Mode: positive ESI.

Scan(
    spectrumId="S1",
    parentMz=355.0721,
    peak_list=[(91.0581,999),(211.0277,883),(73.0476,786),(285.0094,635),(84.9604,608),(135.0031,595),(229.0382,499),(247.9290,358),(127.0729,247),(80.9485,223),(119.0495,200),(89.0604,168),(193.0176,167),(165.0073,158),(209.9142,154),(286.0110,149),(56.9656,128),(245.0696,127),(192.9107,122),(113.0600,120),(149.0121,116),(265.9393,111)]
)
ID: Small ions: 113.0600 C6H9O2+, 89.0604 C4H9O2+. Often a marker: 89.0604 (polyethylene glycol unit); isomers are possible. No confident formula. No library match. Observed at 730 s.

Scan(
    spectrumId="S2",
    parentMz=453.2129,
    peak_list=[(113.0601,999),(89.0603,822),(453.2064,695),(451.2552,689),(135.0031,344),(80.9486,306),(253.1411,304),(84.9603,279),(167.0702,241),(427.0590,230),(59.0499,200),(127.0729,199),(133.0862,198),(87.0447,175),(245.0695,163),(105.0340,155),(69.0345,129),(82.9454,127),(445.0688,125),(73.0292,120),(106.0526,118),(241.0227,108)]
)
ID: Small ions: 133.0862 C6H13O3+, 113.0601 C6H9O2+, 89.0603 C4H9O2+, 87.0447 C4H7O2+, 73.0292 C3H5O2+, 59.0499 C3H7O+. Often a marker: 133.0862 (polyethylene glycol unit), 89.0603 (polyethylene glycol unit); isomers are possible. No confident formula. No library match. Observed at 730 s.

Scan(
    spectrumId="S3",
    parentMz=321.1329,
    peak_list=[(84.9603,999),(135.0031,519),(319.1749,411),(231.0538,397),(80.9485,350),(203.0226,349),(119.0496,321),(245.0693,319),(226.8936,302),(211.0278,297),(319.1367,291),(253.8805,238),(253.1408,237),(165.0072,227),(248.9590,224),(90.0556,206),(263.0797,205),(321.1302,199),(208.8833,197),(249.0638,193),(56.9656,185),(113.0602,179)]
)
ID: Small ions: 113.0602 C6H9O2+, 90.0556 C3H8NO2+. No confident formula. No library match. Observed at 731 s.

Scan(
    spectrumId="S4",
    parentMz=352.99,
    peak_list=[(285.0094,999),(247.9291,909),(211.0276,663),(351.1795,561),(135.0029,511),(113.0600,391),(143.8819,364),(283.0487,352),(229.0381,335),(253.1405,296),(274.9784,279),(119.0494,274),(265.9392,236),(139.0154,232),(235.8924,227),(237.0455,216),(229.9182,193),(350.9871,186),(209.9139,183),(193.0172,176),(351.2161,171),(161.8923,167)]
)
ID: Small ions: 113.0600 C6H9O2+. No confident formula. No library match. Observed at 732 s.

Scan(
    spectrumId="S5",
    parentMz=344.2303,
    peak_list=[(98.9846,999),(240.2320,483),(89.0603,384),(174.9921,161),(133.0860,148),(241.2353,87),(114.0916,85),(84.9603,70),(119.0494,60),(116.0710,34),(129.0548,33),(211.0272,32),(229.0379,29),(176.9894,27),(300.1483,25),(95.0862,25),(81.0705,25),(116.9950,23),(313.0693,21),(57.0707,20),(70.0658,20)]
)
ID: Small ions: 114.0916 C6H12NO+, 89.0603 C4H9O2+. Often a marker: 89.0603 (polyethylene glycol unit); isomers are possible. No confident formula. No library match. Observed at 732 s.

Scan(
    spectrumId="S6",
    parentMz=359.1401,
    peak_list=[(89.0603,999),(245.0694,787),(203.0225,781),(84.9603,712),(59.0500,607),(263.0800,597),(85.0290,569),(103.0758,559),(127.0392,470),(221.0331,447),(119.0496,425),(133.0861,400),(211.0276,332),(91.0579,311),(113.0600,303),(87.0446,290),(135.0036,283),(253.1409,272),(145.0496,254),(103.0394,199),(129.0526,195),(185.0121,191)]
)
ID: Small ions: 133.0861 C6H13O3+, 127.0392 C6H7O3+, 113.0600 C6H9O2+, 103.0758 C5H11O2+, 103.0394 C4H7O3+, 89.0603 C4H9O2+, 87.0446 C4H7O2+, 85.0290 C4H5O2+, 59.0500 C3H7O+. Often a marker: 133.0861 (polyethylene glycol unit), 89.0603 (polyethylene glycol unit); isomers are possible. No confident formula. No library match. Observed at 733 s.

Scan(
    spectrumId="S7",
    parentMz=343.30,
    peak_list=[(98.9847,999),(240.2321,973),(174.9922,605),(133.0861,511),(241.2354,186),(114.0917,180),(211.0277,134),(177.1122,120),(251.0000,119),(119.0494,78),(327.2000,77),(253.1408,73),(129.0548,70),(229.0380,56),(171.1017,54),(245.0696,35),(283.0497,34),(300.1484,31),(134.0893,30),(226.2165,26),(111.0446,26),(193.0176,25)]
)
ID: Small ions: 129.0548 C6H9O3+, 114.0917 C6H12NO+. No confident formula. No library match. Observed at 733 s.

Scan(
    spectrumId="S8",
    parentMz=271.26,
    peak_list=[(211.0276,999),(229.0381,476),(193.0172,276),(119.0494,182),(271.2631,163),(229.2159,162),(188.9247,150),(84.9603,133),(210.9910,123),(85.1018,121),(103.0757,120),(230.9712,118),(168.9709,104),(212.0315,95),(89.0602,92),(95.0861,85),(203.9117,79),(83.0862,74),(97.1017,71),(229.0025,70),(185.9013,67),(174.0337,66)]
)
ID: No confident formula. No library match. Observed at 734 s.

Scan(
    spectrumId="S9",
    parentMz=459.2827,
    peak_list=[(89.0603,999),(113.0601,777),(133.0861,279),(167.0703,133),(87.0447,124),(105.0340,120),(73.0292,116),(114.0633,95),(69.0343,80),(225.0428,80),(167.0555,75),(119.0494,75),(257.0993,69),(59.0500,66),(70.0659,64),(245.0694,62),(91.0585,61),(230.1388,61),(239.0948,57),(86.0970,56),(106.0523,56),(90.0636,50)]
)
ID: Small ions: 133.0861 C6H13O3+, 113.0601 C6H9O2+, 89.0603 C4H9O2+, 87.0447 C4H7O2+, 86.0970 C5H12N+, 73.0292 C3H5O2+, 70.0659 C4H8N+, 69.0343 C4H5O+, 59.0500 C3H7O+. Often a marker: 133.0861 (polyethylene glycol unit), 89.0603 (polyethylene glycol unit); isomers are possible. No confident formula. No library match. Observed at 734 s.

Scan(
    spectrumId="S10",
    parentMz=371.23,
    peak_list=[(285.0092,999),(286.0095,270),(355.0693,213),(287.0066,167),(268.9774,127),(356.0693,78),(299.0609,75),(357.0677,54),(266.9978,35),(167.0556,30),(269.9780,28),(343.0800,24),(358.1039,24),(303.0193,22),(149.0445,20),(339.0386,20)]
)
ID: Reads as siloxane background ion. (p = 0.95). Observed at 735 s.

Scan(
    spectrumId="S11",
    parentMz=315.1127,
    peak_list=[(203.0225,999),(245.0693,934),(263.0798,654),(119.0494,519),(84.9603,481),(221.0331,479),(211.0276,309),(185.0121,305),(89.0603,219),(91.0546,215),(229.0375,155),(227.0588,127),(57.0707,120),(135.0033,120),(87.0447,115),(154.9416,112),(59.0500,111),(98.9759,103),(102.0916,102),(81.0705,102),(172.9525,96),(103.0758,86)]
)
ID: Reads as metal adduct ion. (p = 0.51). Observed at 735 s.

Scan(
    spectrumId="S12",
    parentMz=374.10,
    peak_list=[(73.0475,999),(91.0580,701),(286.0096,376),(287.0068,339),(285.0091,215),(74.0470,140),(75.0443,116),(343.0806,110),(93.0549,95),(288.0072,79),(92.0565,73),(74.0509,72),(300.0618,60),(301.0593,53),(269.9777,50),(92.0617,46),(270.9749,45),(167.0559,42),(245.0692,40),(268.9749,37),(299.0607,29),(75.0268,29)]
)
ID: Reads as metal adduct ion. (p = 0.53). Observed at 736 s.

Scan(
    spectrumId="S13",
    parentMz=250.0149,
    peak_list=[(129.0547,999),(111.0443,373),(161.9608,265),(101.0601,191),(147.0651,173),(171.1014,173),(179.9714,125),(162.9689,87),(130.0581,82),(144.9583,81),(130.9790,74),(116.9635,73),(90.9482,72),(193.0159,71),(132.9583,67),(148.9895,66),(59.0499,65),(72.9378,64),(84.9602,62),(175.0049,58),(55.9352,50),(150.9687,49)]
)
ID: Reads as iron adduct ion (FeC8H10N4O2+). (p = 0.82). Observed at 736 s.

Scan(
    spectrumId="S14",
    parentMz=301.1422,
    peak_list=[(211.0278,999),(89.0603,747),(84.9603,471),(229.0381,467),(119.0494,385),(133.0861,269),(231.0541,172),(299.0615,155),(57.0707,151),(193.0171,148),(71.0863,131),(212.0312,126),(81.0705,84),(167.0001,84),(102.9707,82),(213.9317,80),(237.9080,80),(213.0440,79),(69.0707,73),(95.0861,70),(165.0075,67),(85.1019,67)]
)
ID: Small ions: 133.0861 C6H13O3+, 95.0861 C7H11+, 89.0603 C4H9O2+, 85.1019 C6H13+, 81.0705 C6H9+, 71.0863 C5H11+, 69.0707 C5H9+, 57.0707 C4H9+. Often a marker: 133.0861 (polyethylene glycol unit), 89.0603 (polyethylene glycol unit); isomers are possible. No confident formula. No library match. Observed at 736 s.

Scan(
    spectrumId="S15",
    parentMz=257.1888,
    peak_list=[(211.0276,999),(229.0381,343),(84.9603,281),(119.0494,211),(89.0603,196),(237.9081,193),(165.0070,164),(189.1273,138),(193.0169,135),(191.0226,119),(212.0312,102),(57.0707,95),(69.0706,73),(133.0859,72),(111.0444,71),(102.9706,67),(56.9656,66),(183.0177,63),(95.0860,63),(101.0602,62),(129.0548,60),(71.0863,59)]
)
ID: Small ions: 95.0860 C7H11+, 71.0863 C5H11+, 69.0706 C5H9+, 57.0707 C4H9+. No confident formula. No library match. Observed at 737 s.

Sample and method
Species: Theonella swinhoei
MS platform: Q Exactive
Preparation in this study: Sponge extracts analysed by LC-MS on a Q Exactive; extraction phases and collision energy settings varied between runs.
Dataset: Theonella swinhoei (white chemotype)
